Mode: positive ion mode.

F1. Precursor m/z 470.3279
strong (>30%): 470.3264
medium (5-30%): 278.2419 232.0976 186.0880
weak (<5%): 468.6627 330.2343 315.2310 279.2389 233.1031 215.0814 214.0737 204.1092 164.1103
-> Tentatively N-palmitoyl-alpha,O-dimethyl-tyrosine, CCCCCCCCCCCCCCCC(=O)NC(C)(Cc1ccc(OC)cc1)C(=O)O or a related isomer (C27H45NO4, [M+Na]+). Class: Carboxylic acids and derivatives. This ion alone may not settle the call. Eluted at 7.3 min.
Fragment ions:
- 470.3264 = C27H45NNaO4+ precursor
- 232.0976 = C13H14NO3+
- 186.0880 = C10H13NNaO+

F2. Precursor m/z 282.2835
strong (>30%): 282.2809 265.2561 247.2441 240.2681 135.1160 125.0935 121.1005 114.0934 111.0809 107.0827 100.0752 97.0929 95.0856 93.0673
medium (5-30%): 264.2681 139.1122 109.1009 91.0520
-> Ion formula probably C18H36NO+. Eluted at 6.8 min.
Fragment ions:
- 282.2809 = C18H36NO+ precursor
- 264.2681 = C18H34N+ (H2O lost)
- 247.2441 = C18H31+ (H2O + NH3 lost)
- 240.2681 = C16H34N+ (C2H2O lost)
- 139.1122 = C9H15O+
- 135.1160 = C10H15+
- 121.1005 = C9H13+
- 111.0809 = C7H11O+
- 109.1009 = C8H13+
- 100.0752 = C5H10NO+
- 95.0856 = C7H11+

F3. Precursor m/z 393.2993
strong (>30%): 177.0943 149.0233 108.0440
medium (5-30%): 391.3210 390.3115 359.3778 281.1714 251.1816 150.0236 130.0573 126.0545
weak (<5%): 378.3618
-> Ion formula probably C22H42NaO4+. Eluted at 8.0 min.

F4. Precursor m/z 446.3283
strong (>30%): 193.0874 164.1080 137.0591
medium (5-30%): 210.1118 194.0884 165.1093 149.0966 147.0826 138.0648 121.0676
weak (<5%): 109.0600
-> Ion formula probably C27H44NO4+. Eluted at 6.9 min.
Fragment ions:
- 210.1118 = C11H16NO3+
- 193.0874 = C11H13O3+
- 164.1080 = C10H14NO+
- 149.0966 = C10H13O+
- 137.0591 = C8H9O2+

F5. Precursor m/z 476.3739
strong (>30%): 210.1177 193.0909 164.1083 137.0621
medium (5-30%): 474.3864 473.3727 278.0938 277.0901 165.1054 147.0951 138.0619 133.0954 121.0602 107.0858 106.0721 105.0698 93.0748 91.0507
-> Ion formula probably C29H50NO4+. A better scan would help confirm this. Some main peaks are unassigned, so the spectrum may be mixed. Eluted at 7.8 min.

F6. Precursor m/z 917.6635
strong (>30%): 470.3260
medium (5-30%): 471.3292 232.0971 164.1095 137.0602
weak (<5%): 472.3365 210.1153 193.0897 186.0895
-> Tentatively N-palmitoyl-alpha,O-dimethyl-tyrosine, CCCCCCCCCCCCCCCC(=O)NC(C)(Cc1ccc(OC)cc1)C(=O)O or a related isomer (C27H45NO4, [2M+Na]+). This ion alone may not settle the call. Eluted at 7.3 min.
Fragment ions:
- 137.0602 = C8H9O2+

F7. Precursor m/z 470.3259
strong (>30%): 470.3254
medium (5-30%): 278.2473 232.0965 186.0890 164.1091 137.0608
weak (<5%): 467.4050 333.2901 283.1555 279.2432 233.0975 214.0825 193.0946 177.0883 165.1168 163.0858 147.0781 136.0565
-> Tentatively N-palmitoyl-alpha,O-dimethyl-tyrosine, CCCCCCCCCCCCCCCC(=O)NC(C)(Cc1ccc(OC)cc1)C(=O)O or a related isomer (C27H45NO4, [M+Na]+). Class: Carboxylic acids and derivatives. This ion alone may not settle the call. Eluted at 7.3 min.
Fragment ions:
- 470.3254 = C27H45NNaO4+ precursor
- 214.0825 = C11H13NNaO2+
- 186.0890 = C10H13NNaO+
- 177.0883 = C9H14NaO2+
- 164.1091 = C10H14NO+
- 147.0781 = C8H12NaO+
- 137.0608 = C8H9O2+

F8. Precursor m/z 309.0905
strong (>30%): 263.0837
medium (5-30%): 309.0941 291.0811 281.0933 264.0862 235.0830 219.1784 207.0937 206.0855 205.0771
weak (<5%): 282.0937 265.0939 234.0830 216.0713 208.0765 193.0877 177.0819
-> Likely Flazin, O=C(O)c1cc2c([nH]c3ccccc32)c(-c2ccc(CO)o2)n1 (C17H12N2O4, [M+H]+). Eluted at 3.1 min.
Fragment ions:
- 281.0933 = C16H13N2O3+ (CO lost)
- 263.0837 = C16H11N2O2+ (CH2O2 lost)
- 208.0765 = C14H10NO+
- 207.0937 = C14H11N2+
- 205.0771 = C14H9N2+
Candidates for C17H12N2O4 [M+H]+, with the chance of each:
- Flazin, O=C(O)c1cc2c([nH]c3ccccc32)c(-c2ccc(CO)o2)n1, p=0.80
- something else, p=0.20

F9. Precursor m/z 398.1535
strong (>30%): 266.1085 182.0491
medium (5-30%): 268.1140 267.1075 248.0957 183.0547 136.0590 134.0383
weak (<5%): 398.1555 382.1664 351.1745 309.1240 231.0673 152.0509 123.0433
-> Tentatively 2-Methylthioribosyl-trans-zeatin, CSc1nc(NCC=C(C)CO)c2ncn(C3OC(CO)C(O)C3O)c2n1 (C16H23N5O5S, [M+H]+). Eluted at 2.4 min.
Fragment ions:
- 266.1085 = C11H16N5OS+
- 134.0383 = C3H8N3OS+
Candidates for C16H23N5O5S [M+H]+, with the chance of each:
- 2-Methylthioribosyl-trans-zeatin, CSc1nc(NCC=C(C)CO)c2ncn(C3OC(CO)C(O)C3O)c2n1, p=0.67
- something else, p=0.33

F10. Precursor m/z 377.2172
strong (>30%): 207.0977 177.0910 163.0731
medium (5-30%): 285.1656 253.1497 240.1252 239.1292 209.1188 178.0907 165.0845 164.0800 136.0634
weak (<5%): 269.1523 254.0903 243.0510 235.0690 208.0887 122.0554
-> Likely COCN(CO)c1nc(N(COC)COC)nc(N(COC)COC)n1 (C14H28N6O6, [M+H]+). Eluted at 2.9 min.
Fragment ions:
- 285.1656 = C11H21N6O3+ (C3H8O3 lost)
- 253.1497 = C8H21N4O5+
Candidates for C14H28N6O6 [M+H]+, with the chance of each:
- COCN(CO)c1nc(N(COC)COC)nc(N(COC)COC)n1, p=0.85
- COCN(COC)c1nc(N(COC)COC)nc(N(COC)OC)n1, p=0.03
- something else, p=0.12

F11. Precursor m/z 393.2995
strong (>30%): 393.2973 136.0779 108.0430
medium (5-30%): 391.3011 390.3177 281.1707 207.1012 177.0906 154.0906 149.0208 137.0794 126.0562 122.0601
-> Ion formula probably C22H42NaO4+. A better scan would help confirm this. Eluted at 7.9 min.

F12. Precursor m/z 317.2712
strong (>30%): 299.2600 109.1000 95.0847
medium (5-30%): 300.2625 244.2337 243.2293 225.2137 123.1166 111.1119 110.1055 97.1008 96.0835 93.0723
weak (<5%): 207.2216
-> Probably MG 15:0, C18H36O4, as [M+H]+. Eluted at 6.3 min.
Fragment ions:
- 299.2600 = C18H35O3+ (H2O lost)
- 243.2293 = C15H31O2+ (C3H6O2 lost)
- 123.1166 = C9H15+
- 109.1000 = C8H13+
- 97.1008 = C7H13+
- 95.0847 = C7H11+

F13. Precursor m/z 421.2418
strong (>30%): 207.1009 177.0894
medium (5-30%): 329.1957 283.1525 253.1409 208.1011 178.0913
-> Likely COCOCN(COC)c1nc(N(COC)COC)nc(N(COC)COC)n1 (C16H32N6O7, [M+H]+). Class: Organonitrogen compounds. Eluted at 3.5 min.
Fragment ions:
- 329.1957 = C13H25N6O4+ (C3H8O3 lost)
Candidates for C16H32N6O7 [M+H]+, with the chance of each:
- COCOCN(COC)c1nc(N(COC)COC)nc(N(COC)COC)n1, p=0.75
- something else, p=0.25

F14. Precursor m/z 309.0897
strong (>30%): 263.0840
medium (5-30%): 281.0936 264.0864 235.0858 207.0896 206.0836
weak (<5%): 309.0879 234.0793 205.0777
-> Likely Flazin, O=C(O)c1cc2c([nH]c3ccccc32)c(-c2ccc(CO)o2)n1 (C17H12N2O4, [M+H]+). Class: Harmala alkaloids. Eluted at 3.1 min.
Fragment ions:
- 309.0879 = C17H13N2O4+ precursor
- 281.0936 = C16H13N2O3+ (CO lost)
- 263.0840 = C16H11N2O2+ (CH2O2 lost)
- 235.0858 = C15H11N2O+ (C2H2O3 lost)
- 205.0777 = C14H9N2+
Candidates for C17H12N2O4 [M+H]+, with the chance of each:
- Flazin, O=C(O)c1cc2c([nH]c3ccccc32)c(-c2ccc(CO)o2)n1, p=0.81
- something else, p=0.19

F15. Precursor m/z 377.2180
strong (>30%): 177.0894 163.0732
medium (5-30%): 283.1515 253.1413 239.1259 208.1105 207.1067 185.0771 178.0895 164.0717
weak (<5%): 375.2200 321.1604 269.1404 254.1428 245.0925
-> Likely COCN(CO)c1nc(N(COC)COC)nc(N(COC)COC)n1 (C14H28N6O6, [M+H]+). Class: Organonitrogen compounds. Eluted at 3.2 min.
Fragment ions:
- 283.1515 = C11H19N6O3+ (C3H10O3 lost)
- 253.1413 = C9H21N2O6+
- 207.1067 = C6H15N4O4+
- 164.0717 = C9H10NO2+
Candidates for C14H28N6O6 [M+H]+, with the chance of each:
- COCN(CO)c1nc(N(COC)COC)nc(N(COC)COC)n1, p=0.82
- COCN(COC)c1nc(N(COC)COC)nc(N(COC)OC)n1, p=0.03
- something else, p=0.15

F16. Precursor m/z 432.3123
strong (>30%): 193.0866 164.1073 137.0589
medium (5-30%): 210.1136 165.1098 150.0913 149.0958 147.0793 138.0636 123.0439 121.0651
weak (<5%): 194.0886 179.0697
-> A weak lead: FA 17:1 amide of tyrosine, C26H41NO4, [M+H]+. Eluted at 6.6 min.
Fragment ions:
- 210.1136 = C11H16NO3+
- 193.0866 = C11H13O3+
- 179.0697 = C10H11O3+
- 164.1073 = C10H14NO+
- 150.0913 = C9H12NO+
- 149.0958 = C10H13O+
- 147.0793 = C10H11O+
- 137.0589 = C8H9O2+
- 123.0439 = C7H7O2+
- 121.0651 = C8H9O+

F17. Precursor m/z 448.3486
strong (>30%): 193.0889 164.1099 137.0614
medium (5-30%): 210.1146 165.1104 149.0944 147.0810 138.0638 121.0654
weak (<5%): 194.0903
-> Composition C27H46NO4+; not identified further. Class: Carboxylic acids and derivatives. Eluted at 7.3 min.
Fragment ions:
- 210.1146 = C11H16NO3+
- 149.0944 = C10H13O+
- 147.0810 = C10H11O+
- 137.0614 = C8H9O2+
- 121.0654 = C8H9O+

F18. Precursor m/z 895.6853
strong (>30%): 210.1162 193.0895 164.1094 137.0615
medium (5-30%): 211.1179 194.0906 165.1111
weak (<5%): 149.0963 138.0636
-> Tentatively N-palmitoyl-alpha,O-dimethyl-tyrosine, CCCCCCCCCCCCCCCC(=O)NC(C)(Cc1ccc(OC)cc1)C(=O)O or a related isomer (C27H45NO4, [2M+H]+). This ion alone may not settle the call. Eluted at 7.3 min.
Fragment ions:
- 149.0963 = C10H13O+
- 137.0615 = C8H9O2+

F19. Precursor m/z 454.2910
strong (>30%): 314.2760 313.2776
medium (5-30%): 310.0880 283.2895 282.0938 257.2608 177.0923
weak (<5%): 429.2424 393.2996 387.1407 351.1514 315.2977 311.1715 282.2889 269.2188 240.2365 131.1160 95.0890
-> Composition C21H45NO7P+; not identified further. Class: Glycerophospholipids. A better scan would help confirm this. Eluted at 5.1 min.
Fragment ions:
- 313.2776 = C19H37O3+
- 177.0923 = C11H13O2+

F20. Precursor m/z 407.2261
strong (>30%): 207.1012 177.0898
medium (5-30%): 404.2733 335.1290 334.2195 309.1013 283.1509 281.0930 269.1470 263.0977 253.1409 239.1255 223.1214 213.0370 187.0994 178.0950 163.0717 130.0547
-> Likely formula C15H30N6O7 ([M+H]+, ion C15H31N6O7+). A better scan would help confirm this. Eluted at 3.4 min.
Fragment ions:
- 335.1290 = C10H19N6O7+ (C5H12 lost)
- 283.1509 = C10H23N2O7+
- 263.0977 = C8H15N4O6+
Candidates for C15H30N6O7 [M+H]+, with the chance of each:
- COCOCN(COC)c1nc(N(CO)COC)nc(N(COC)COC)n1, p=0.31
- something else, p=0.69

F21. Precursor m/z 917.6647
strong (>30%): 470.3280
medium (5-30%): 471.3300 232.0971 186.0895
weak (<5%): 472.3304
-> Tentatively N-palmitoyl-alpha,O-dimethyl-tyrosine, CCCCCCCCCCCCCCCC(=O)NC(C)(Cc1ccc(OC)cc1)C(=O)O or a related isomer (C27H45NO4, [2M+Na]+). Class: Carboxylic acids and derivatives. This ion alone may not settle the call. Eluted at 7.3 min.

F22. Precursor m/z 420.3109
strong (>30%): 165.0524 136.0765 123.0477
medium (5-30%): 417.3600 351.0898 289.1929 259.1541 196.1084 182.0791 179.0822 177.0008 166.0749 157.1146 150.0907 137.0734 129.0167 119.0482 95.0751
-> Likely Tyr-C16:0, CCCCCCCCCCCCCCCC(=O)NC(Cc1ccc(O)cc1)C(=O)O or a close isomer (C25H41NO4, [M+H]+). Class: Carboxylic acids and derivatives. Eluted at 6.4 min.
Fragment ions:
- 289.1929 = C22H25+
- 150.0907 = C9H12NO+
- 136.0765 = C8H10NO+
- 129.0167 = C5H5O4+
- 119.0482 = C8H7O+
Candidates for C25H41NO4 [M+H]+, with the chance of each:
- Tyr-C16:0, CCCCCCCCCCCCCCCC(=O)NC(Cc1ccc(O)cc1)C(=O)O, p=0.31
- ethyl 3-(4-hydroxyphenyl)-2-(tetradecanoylamino)propanoate, CCCCCCCCCCCCCC(=O)NC(Cc1ccc(O)cc1)C(=O)OCC, p=0.07
- something else, p=0.62

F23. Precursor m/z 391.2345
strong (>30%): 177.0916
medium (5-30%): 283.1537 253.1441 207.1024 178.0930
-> Tentatively Hexa(methoxymethyl)melamine, COCN(COC)c1nc(N(COC)COC)nc(N(COC)COC)n1 (C15H30N6O6, [M+H]+). Class: Organonitrogen compounds. Eluted at 3.2 min.
Fragment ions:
- 177.0916 = C11H13O2+
Candidates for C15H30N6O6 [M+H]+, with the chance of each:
- Hexa(methoxymethyl)melamine, COCN(COC)c1nc(N(COC)COC)nc(N(COC)COC)n1, p=0.64
- something else, p=0.36

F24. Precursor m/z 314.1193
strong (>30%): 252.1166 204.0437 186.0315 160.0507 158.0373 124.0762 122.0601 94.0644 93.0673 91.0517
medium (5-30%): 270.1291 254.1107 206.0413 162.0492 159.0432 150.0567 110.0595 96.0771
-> Tentatively Marizomib, CC12OC(=O)C1(C(O)C1C=CCCC1)NC(=O)C2CCCl or a related isomer (C15H20ClNO4, [M+H]+). Class: Carboxylic acids and derivatives. Eluted at 3.8 min.
Fragment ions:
- 252.1166 = C14H19ClNO+ (CH2O3 lost)
- 204.0437 = C8H11ClNO3+
- 186.0315 = C8H9ClNO2+
- 160.0507 = C7H11ClNO+
- 158.0373 = C7H9ClNO+
- 150.0567 = C8H8NO2+
- 124.0762 = C7H10NO+
- 122.0601 = C7H8NO+
- 110.0595 = C6H8NO+
- 94.0644 = C6H8N+
Candidates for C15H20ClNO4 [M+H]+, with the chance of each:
- Marizomib, CC12OC(=O)C1(C(O)C1C=CCCC1)NC(=O)C2CCCl, p=0.23
- O=C1NC2(C(O)C3C=CCCC3)CC(OC2=O)C1CCCl, p=0.12
- CC12OC(=O)C13C(O)C1CCCCC1N3C(=O)C2CCCl, p=0.06
- CC1(O)C(CCCl)C(=O)NC12C(=O)OC2C1C=CCCC1, p=0.05
- something else, p=0.54

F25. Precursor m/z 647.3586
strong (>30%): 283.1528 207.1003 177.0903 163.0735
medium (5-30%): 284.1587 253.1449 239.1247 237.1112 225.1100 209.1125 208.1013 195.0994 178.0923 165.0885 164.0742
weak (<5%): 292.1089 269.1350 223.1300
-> Ion formula probably C24H47N12O9+. Eluted at 3.7 min.
Candidates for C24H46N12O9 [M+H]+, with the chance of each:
- COCN(COC)c1nc(NCOCNc2nc(N(COC)COC)nc(N(COC)COC)n2)nc(N(COC)COC)n1, p=0.33
- something else, p=0.67

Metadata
Species named by the depositors: Actinomyces
MS platform: micrOTOF-Q II
Project: Marine Actinos including LomC and Lym standards
